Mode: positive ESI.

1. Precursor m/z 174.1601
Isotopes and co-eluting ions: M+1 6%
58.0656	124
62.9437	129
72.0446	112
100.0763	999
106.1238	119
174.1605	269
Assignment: Likely formula C8H19N3O ([M+H]+, ion C8H20N3O+). Likely class: Carboxylic acids and derivatives. Estimated probability 0.79. RT 32 s. Collision energy 35.
Assigned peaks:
58.0656: C3H8N+
72.0446: C3H6NO+
100.0763: C5H10NO+
174.1605: C8H20N3O+ (precursor)
Structure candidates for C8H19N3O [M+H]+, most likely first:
N-[3-(3-aminopropylamino)propyl]acetamide, CC(=O)NCCCNCCCN: 0.45
N-[3-[2-(methylamino)ethylamino]propyl]acetamide, CNCCNCCCNC(C)=O: 0.04
4-(3-aminopropylamino)-N-methylbutanamide, CNC(=O)CCCNCCCN: 0.04
CC(=O)NCCCCNCCN (in silico): 0.03
other: 0.44

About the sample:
Source: Vibrio cholerae
Instrument: Thermo Fusion Orbitrap
Method: hilic pos
Strain: N16961 background
Material: bacterial cells
This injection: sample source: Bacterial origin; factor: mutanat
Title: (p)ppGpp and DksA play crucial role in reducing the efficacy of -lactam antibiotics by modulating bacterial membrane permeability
